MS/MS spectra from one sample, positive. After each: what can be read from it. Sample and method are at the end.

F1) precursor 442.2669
86.0979   18
116.0703   18 [C5H10NO2+]
178.0894   10
186.1161   10
201.1212   14 [C9H17N2O3+]
205.1332   14 [C12H17N2O+]
206.1159   59 [C12H16NO2+]
213.1204   24 [C10H17N2O3+]
214.1190   16
221.1400   11
276.2107   11
277.1893   15 [C16H25N2O2+ loss of C9H11NO2]
294.2137   11 [C16H28N3O2+ loss of C9H8O2]
425.2415   16 [C25H33N2O4+ loss of NH3]
439.7703   11
440.2070   15
440.2444   12
442.2679   100 [precursor]
Assignment: C25H36N3O4+; most likely C25H35N3O4 as [M+H]+. No structure assigned. A better scan would help confirm this. RT = 155 s.
Structure candidates for C25H35N3O4 [M+H]+, most likely first: NCCCCN(CCCNC(=O)CCc1ccc(O)cc1)C(=O)CCc1ccc(O)cc1 (in silico) (0.09) | O=C(CCc1ccc(O)cc1)NCCCCNCCCNC(=O)CCc1ccc(O)cc1 (in silico) (0.04) | something else (0.87)

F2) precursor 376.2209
86.0971   63 [C5H12N+]
116.0689   29 [C5H10NO2+]
120.0806   54 [C8H10N+]
132.1016   24 [C6H14NO2+]
136.0744   27 [C8H10NO+]
147.0781   18
197.1256   24 [C10H17N2O2+ loss of C10H13NO2]
215.1375   52 [C10H19N2O3+ loss of C10H11NO]
243.1309   100 [C11H19N2O4+ loss of C9H11N]
244.1327   21
259.1471   16
261.1604   41 [C15H21N2O2+ loss of C5H9NO2]
263.1392   30
272.1782   16
279.1327   24 [C14H19N2O4+ loss of C6H11N]
281.1540   20 [C19H21O2+ loss of CH9N3O2]
374.2314   37
376.2174   65 [precursor]
Assignment: C20H30N3O4+; most likely C20H29N3O4 as [M+H]+. No structure assigned. A better scan would help confirm this. RT = 158 s.
Structure candidates for C20H29N3O4 [M+H]+, most likely first: Leu-Phe-Pro, CC(C)CC(N)C(=O)NC(Cc1ccccc1)C(=O)N1CCCC1C(=O)O (0.14) | Ile-Phe-Pro, CCC(C)C(N)C(=O)NC(Cc1ccccc1)C(=O)N1CCCC1C(=O)O (0.13) | Phe-Leu-Pro, CC(C)CC(NC(=O)C(N)Cc1ccccc1)C(=O)N1CCCC1C(=O)O (0.07) | Phe-Ile-Pro, CCC(C)C(NC(=O)C(N)Cc1ccccc1)C(=O)N1CCCC1C(=O)O (0.05) | something else (0.61)

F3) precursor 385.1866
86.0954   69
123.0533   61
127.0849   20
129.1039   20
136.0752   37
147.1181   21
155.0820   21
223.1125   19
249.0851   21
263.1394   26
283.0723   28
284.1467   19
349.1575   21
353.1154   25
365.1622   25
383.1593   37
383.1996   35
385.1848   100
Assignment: By mass alone: 86.0954 C5H12N+. Often a marker: 86.0954 (leucine or isoleucine immonium); isomers are possible. No formula scored well. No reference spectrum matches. RT = 161 s

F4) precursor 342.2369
86.0972   24 [C5H12N+]
91.0582   8
116.0729   12
129.1028   10 [C6H13N2O+]
141.1005   9 [C7H13N2O+]
164.0704   8 [C9H10NO2+ loss of C8H22N2O2]
183.1462   18
200.1416   8 [C14H18N+ loss of C3H14N2O4]
201.1245   8
211.1433   13 [C11H19N2O2+ loss of C6H13NO2]
229.1532   100 [C11H21N2O3+ loss of C6H11NO]
230.1557   23
259.1238   8
323.1751   8
334.8314   8
340.1906   15
340.2212   8
342.2376   92 [precursor]
Assignment: Tentatively diprotin A, CCC(C)C(N)C(=O)N1CCCC1C(=O)NC(C(=O)O)C(C)CC or a related isomer (C17H31N3O4, [M+H]+). RT = 156 s.
Structure candidates for C17H31N3O4 [M+H]+, most likely first: diprotin A, CCC(C)C(N)C(=O)N1CCCC1C(=O)NC(C(=O)O)C(C)CC (0.32) | Ile-Ile-Pro, CCC(C)C(N)C(=O)NC(C(=O)N1CCCC1C(=O)O)C(C)CC (0.06) | Ile-Leu-Pro, CCC(C)C(N)C(=O)NC(CC(C)C)C(=O)N1CCCC1C(=O)O (0.05) | Leu-Ile-Pro, CCC(C)C(NC(=O)C(N)CC(C)C)C(=O)N1CCCC1C(=O)O (0.04) | Ile-Pro-Leu, CCC(C)C(N)C(=O)N1CCCC1C(=O)NC(CC(C)C)C(=O)O (0.04) | something else (0.49)

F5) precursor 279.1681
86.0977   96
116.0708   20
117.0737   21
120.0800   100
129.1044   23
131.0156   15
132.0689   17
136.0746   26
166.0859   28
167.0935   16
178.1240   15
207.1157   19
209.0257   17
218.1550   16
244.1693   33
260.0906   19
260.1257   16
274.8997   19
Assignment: By mass alone: 116.0708 C5H10NO2+, 86.0977 C5H12N+. Often a marker: 86.0977 (leucine or isoleucine immonium); isomers are possible. No formula scored well. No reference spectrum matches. RT = 156 s

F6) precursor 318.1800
86.0975   100 [C5H12N+]
116.0713   20 [C5H10NO2+]
121.0692   11
129.1056   12
143.1142   18
146.0598   11 [C9H8NO+ loss of C8H16N2O2]
147.1118   13 [C6H15N2O2+ loss of C11H9NO]
157.1356   22
182.0726   16
185.1246   17
188.0686   13 [C11H10NO2+ loss of C6H14N2O]
205.0941   29 [C11H13N2O2+ loss of C6H11NO]
226.1505   13
272.1766   12 [C16H22N3O+ loss of CH2O2]
277.1106   13
283.1451   12 [C17H19N2O2+ loss of H2O + NH3]
287.1636   18
303.1781   15
Assignment: Tentatively Leu-Trp, CC(C)CC(N)C(=O)NC(Cc1c[nH]c2ccccc12)C(=O)O or a related isomer (C17H23N3O3, [M+H]+). RT = 156 s.
Structure candidates for C17H23N3O3 [M+H]+, most likely first: H-ile-trp-oh, CCC(C)C(N)C(=O)NC(Cc1c[nH]c2ccccc12)C(=O)O (0.30) | Leu-Trp, CC(C)CC(N)C(=O)NC(Cc1c[nH]c2ccccc12)C(=O)O (0.06) | something else (0.64)

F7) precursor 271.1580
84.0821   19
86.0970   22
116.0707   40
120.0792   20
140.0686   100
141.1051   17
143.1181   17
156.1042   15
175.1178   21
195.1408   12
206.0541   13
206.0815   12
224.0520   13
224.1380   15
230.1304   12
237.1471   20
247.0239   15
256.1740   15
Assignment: By mass alone: 86.0970 C5H12N+, 84.0821 C5H10N+. Often a marker: 86.0970 (leucine or isoleucine immonium), 84.0821 (lysine or pipecolate immonium); isomers are possible. No formula scored well. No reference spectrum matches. RT = 154 s

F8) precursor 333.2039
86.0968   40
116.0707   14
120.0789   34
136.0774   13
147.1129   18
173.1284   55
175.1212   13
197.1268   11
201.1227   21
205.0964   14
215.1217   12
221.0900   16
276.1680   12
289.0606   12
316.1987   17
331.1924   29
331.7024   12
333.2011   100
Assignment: By mass alone: 116.0707 C5H10NO2+, 86.0968 C5H12N+. Often a marker: 86.0968 (leucine or isoleucine immonium); isomers are possible. No formula scored well. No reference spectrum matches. RT = 157 s

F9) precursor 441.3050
86.0974   17 [C5H12N+]
114.0889   8
116.0703   14 [C5H10NO2+]
173.1323   8 [C13H17+]
176.1026   8 [C6H14N3O3+]
185.1606   14
195.1460   25 [C6H19N4O3+]
213.1598   9 [C11H21N2O2+]
229.1521   15 [C11H21N2O3+]
230.1137   11 [C9H16N3O4+]
298.2468   20 [C16H32N3O2+ loss of C6H9NO3]
326.2444   28 [C17H32N3O3+ loss of C5H9NO2]
431.7203   7
438.7300   8
439.2208   8
439.2709   11
439.7328   8
441.3072   100 [precursor]
Assignment: C22H41N4O5+; most likely C22H40N4O5 as [M+H]+. No structure assigned. A better scan would help confirm this. RT = 163 s

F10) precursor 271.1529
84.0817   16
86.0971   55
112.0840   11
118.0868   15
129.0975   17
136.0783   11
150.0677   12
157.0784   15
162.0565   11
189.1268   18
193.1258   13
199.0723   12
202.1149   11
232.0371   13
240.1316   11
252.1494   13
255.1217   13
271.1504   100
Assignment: By mass alone: 118.0868 C5H12NO2+, 86.0971 C5H12N+, 84.0817 C5H10N+. Often a marker: 86.0971 (leucine or isoleucine immonium), 84.0817 (lysine or pipecolate immonium); isomers are possible. No formula scored well. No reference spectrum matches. RT = 157 s

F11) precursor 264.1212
86.0980   6
107.0505   14 [C7H7O+ loss of C7H11NO3]
110.0715   5
116.0706   53 [C5H10NO2+ loss of C9H8O2]
117.0748   4
120.0808   4 [C8H10N+ loss of C6H8O4]
121.1029   5
129.0994   8
161.0523   4
166.0867   4 [C9H12NO2+ loss of C5H6O2]
213.1444   4
218.1153   12 [C13H16NO2+ loss of CH2O2]
222.0985   5
225.8877   5
234.1167   4
244.1885   4
251.1491   5
264.1208   100 [precursor]
Assignment: C14H18NO4+; most likely C14H17NO4 as [M+H]+. No structure assigned. RT = 157 s

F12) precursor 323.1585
84.0811   22 [C5H10N+]
86.0977   48 [C5H12N+]
105.0681   19 [C8H9+]
116.0750   31
126.0912   22 [C7H12NO+ loss of C9H11NO4]
136.0746   66 [C8H10NO+ loss of C8H13NO4]
143.1182   22 [C7H15N2O+ loss of C9H8O4]
164.0715   58 [C9H10NO2+ loss of C7H13NO3]
167.0916   19 [C6H15O5+ loss of C10H8N2]
175.1131   34
179.1243   24
182.0793   100 [C9H12NO3+ loss of C7H11NO2]
215.0616   19
239.1606   19 [C14H23O3+ loss of C2N2O2]
241.1249   20
278.1661   19
306.2029   22
308.1254   20
Assignment: C16H23N2O5+; most likely C16H22N2O5 as [M+H]+. No structure assigned. A better scan would help confirm this. RT = 163 s

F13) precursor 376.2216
84.0813   26 [C5H10N+]
86.0975   100 [C5H12N+]
110.0716   19 [C5H8N3+]
116.0691   29 [C5H10NO2+]
120.0813   53 [C8H10N+]
130.0869   21 [C6H12NO2+]
132.1044   16
140.1069   15 [C8H14NO+]
235.1375   15
243.1366   49 [C16H19O2+ loss of C4H11N3O2]
244.1329   31 [C15H18NO2+ loss of C5H12N2O2]
245.1396   15
247.1689   15 [C16H23O2+ loss of C4H7N3O2]
261.1571   25 [C15H21N2O2+ loss of C5H9NO2]
329.2062   17
357.2082   18
374.2232   41
376.2195   54 [precursor]
Assignment: C20H30N3O4+; most likely C20H29N3O4 as [M+H]+. No structure assigned. A better scan would help confirm this. RT = 155 s.
Structure candidates for C20H29N3O4 [M+H]+, most likely first: Leu-Phe-Pro, CC(C)CC(N)C(=O)NC(Cc1ccccc1)C(=O)N1CCCC1C(=O)O (0.15) | Ile-Phe-Pro, CCC(C)C(N)C(=O)NC(Cc1ccccc1)C(=O)N1CCCC1C(=O)O (0.15) | Phe-Leu-Pro, CC(C)CC(NC(=O)C(N)Cc1ccccc1)C(=O)N1CCCC1C(=O)O (0.05) | Phe-Ile-Pro, CCC(C)C(NC(=O)C(N)Cc1ccccc1)C(=O)N1CCCC1C(=O)O (0.05) | something else (0.60)

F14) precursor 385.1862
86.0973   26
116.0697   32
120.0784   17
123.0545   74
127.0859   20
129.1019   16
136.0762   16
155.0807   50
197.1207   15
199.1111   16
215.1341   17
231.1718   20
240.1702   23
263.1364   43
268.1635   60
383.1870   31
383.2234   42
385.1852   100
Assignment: By mass alone: 116.0697 C5H10NO2+, 86.0973 C5H12N+. Often a marker: 86.0973 (leucine or isoleucine immonium); isomers are possible. No formula scored well. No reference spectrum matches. RT = 156 s

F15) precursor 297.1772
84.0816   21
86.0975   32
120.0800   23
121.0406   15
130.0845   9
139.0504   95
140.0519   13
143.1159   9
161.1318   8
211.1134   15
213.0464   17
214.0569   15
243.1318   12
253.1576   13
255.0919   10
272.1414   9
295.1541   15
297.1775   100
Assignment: By mass alone: 86.0975 C5H12N+, 84.0816 C5H10N+. Often a marker: 86.0975 (leucine or isoleucine immonium), 84.0816 (lysine or pipecolate immonium); isomers are possible. No formula scored well. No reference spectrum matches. RT = 159 s

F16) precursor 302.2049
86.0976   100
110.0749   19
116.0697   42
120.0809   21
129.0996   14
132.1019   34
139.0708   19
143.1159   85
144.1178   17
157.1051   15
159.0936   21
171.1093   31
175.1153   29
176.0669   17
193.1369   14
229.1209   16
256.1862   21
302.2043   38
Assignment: Ion formula probably C14H28N3O4+. A better scan would help confirm this. RT = 154 s

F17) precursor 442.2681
86.0971   18 [C5H12N+]
120.0827   18
129.1033   18 [C6H13N2O+]
175.1162   17
199.1802   21 [C11H23N2O+]
201.1249   17
202.0810   14 [C7H12N3O4+]
205.1346   17 [C12H17N2O+]
206.1157   78 [C12H16NO2+]
213.1163   17
227.1347   14
277.2131   18
327.2017   16 [C20H27N2O2+ loss of C5H9NO2]
384.2268   14 [C22H30N3O3+ loss of C3H6O]
412.1933   15
425.2414   22 [C25H33N2O4+ loss of NH3]
440.2385   34
442.2677   100 [precursor]
Assignment: C25H36N3O4+; most likely C25H35N3O4 as [M+H]+. No structure assigned. A better scan would help confirm this. RT = 158 s.
Structure candidates for C25H35N3O4 [M+H]+, most likely first: NCCCCN(CCCNC(=O)CCc1ccc(O)cc1)C(=O)CCc1ccc(O)cc1 (in silico) (0.11) | O=C(CCc1ccc(O)cc1)NCCCCNCCCNC(=O)CCc1ccc(O)cc1 (in silico) (0.04) | something else (0.85)

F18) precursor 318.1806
84.0810   41 [C5H10N+]
86.0972   100 [C5H12N+]
87.0991   30
116.0696   26 [C5H10NO2+]
120.0793   38 [C8H10N+ loss of C9H14N2O3]
124.0765   27 [C7H10NO+ loss of C10H14N2O2]
136.0743   33 [C8H10NO+ loss of C9H14N2O2]
173.0737   23
185.1258   24 [C9H17N2O2+ loss of C8H7NO]
188.0701   54 [C11H10NO2+ loss of C6H14N2O]
205.0963   40 [C11H13N2O2+ loss of C6H11NO]
235.1127   23
247.1309   27 [C15H19O3+ loss of C2H5N3]
257.0862   22
262.1252   22
299.1718   25
316.1914   38
318.1777   59 [precursor]
Assignment: Likely H-ile-trp-oh, CCC(C)C(N)C(=O)NC(Cc1c[nH]c2ccccc12)C(=O)O or a close isomer (C17H23N3O3, [M+H]+). Likely class: Carboxylic acids and derivatives. A better scan would help confirm this. RT = 154 s.
Structure candidates for C17H23N3O3 [M+H]+, most likely first: H-ile-trp-oh, CCC(C)C(N)C(=O)NC(Cc1c[nH]c2ccccc12)C(=O)O (0.42) | Leu-Trp, CC(C)CC(N)C(=O)NC(Cc1c[nH]c2ccccc12)C(=O)O (0.19) | something else (0.39)

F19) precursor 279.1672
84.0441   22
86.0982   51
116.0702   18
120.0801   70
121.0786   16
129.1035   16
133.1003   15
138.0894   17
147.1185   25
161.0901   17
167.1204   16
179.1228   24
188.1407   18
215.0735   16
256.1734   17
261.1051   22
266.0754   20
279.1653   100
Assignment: By mass alone: 161.0901 C6H13N2O3+, 129.1035 C6H13N2O+, 116.0702 C5H10NO2+. No formula scored well. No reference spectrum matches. RT = 155 s

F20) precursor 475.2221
86.0969   8 [C5H12N+]
132.1067   6
136.0768   7
171.0769   13 [C7H11N2O3+]
185.1619   4 [C10H21N2O+]
217.1174   4 [C9H17N2O4+]
219.0773   8
229.1533   100 [C11H21N2O3+]
230.1602   8
243.1334   6 [C11H19N2O4+]
344.1708   5
390.2145   5
429.2130   6 [C19H33N4O5S+ loss of CH2O2]
473.2333   13
473.2843   8
475.2163   29 [precursor]
Assignment: C20H35N4O7S+; most likely C20H34N4O7S as [M+H]+. No structure assigned. A better scan would help confirm this. RT = 164 s.
Structure candidates for C20H34N4O7S [M+H]+, most likely first: CCC(C)C(NC(=O)C1CCCN1C(=O)C(CCSC)NC(=O)C(N)CC(=O)O)C(=O)O (in silico) (0.08) | CSCCC(NC(=O)C(N)CC(=O)O)C(=O)N1CCCC1C(=O)NC(CC(C)C)C(=O)O (in silico) (0.03) | something else (0.89)

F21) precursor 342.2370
86.0977   21 [C5H12N+]
116.0692   9 [C5H10NO2+]
120.0801   5 [C8H10N+]
132.1039   5
134.0951   19 [C9H12N+]
158.0931   4
171.1147   5 [C13H15+ loss of C4H17N3O4]
183.1488   13 [C10H19N2O+ loss of C7H13NO3]
201.0627   5
211.1422   17 [C11H19N2O2+ loss of C6H13NO2]
223.1058   9
229.1537   100 [C11H21N2O3+ loss of C6H11NO]
230.1551   10
245.1552   5 [C16H21O2+ loss of CH11N3O2]
269.1867   6 [C14H25N2O3+ loss of C3H7NO]
340.1870   18
342.2379   88 [precursor]
Assignment: Tentatively diprotin A, CCC(C)C(N)C(=O)N1CCCC1C(=O)NC(C(=O)O)C(C)CC or a related isomer (C17H31N3O4, [M+H]+). RT = 160 s.
Structure candidates for C17H31N3O4 [M+H]+, most likely first: diprotin A, CCC(C)C(N)C(=O)N1CCCC1C(=O)NC(C(=O)O)C(C)CC (0.35) | Leu-Pro-Ile, CCC(C)C(NC(=O)C1CCCN1C(=O)C(N)CC(C)C)C(=O)O (0.05) | Ile-Pro-Leu, CCC(C)C(N)C(=O)N1CCCC1C(=O)NC(CC(C)C)C(=O)O (0.04) | something else (0.56)

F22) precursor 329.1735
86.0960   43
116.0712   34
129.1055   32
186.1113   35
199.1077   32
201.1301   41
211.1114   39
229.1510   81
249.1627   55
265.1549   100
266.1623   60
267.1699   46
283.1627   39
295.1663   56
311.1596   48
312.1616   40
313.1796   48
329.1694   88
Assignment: By mass alone: 116.0712 C5H10NO2+, 86.0960 C5H12N+. Often a marker: 86.0960 (leucine or isoleucine immonium); isomers are possible. No formula scored well. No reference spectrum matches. RT = 164 s

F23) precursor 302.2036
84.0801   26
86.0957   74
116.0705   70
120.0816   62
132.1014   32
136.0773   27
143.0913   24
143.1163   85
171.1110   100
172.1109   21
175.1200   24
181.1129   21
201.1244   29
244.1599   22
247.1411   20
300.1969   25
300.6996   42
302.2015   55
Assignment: By mass alone: 86.0957 C5H12N+, 84.0801 C5H10N+. Often a marker: 86.0957 (leucine or isoleucine immonium), 84.0801 (lysine or pipecolate immonium); isomers are possible. Candidate ion formulas, none certain: C14H28N3O4+ 0.19. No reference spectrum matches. RT = 155 s

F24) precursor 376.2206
84.0458   22 [C4H6NO+]
86.0972   60 [C5H12N+]
116.0702   22 [C5H10NO2+]
120.0799   42 [C8H10N+]
129.1029   35 [C6H13N2O+]
136.0712   17 [C3H10N3O3+]
138.0910   14 [C8H12NO+]
140.1059   19 [C8H14NO+]
197.1293   24
200.1242   15
215.1347   37
243.1327   57 [C11H19N2O4+ loss of C9H11N]
244.1330   19 [C15H18NO2+ loss of C5H12N2O2]
261.1537   25
287.1707   14 [C17H23N2O2+ loss of C3H7NO2]
373.8398   27
374.1994   31
376.2193   100 [precursor]
Assignment: Tentatively Leu-Phe-Pro, CC(C)CC(N)C(=O)NC(Cc1ccccc1)C(=O)N1CCCC1C(=O)O or a related isomer (C20H29N3O4, [M+H]+). A better scan would help confirm this. RT = 159 s

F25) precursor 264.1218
84.0806   6 [C5H10N+ loss of C9H8O4]
86.0976   11 [C5H12N+ loss of C9H6O4]
92.9867   4
107.0486   14 [C7H7O+ loss of C7H11NO3]
116.0700   75 [C5H10NO2+ loss of C9H8O2]
120.0807   10 [C8H10N+ loss of C6H8O4]
147.1119   4
159.0920   4
166.0848   10 [C9H12NO2+ loss of C5H6O2]
171.0805   4 [C12H11O+ loss of C2H7NO3]
175.1152   3
201.0712   6
213.1510   4
218.1190   15 [C13H16NO2+ loss of CH2O2]
241.0990   4
245.1389   6
246.1081   4
264.1213   100 [precursor]
Assignment: C14H18NO4+; most likely C14H17NO4 as [M+H]+. No structure assigned. RT = 158 s

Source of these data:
Species: Mus musculus
Acquired on: maXis
Preparation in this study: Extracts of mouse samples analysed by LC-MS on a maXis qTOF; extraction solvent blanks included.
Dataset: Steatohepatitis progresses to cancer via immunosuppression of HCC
Tags: HCC, NAFLD, NASH
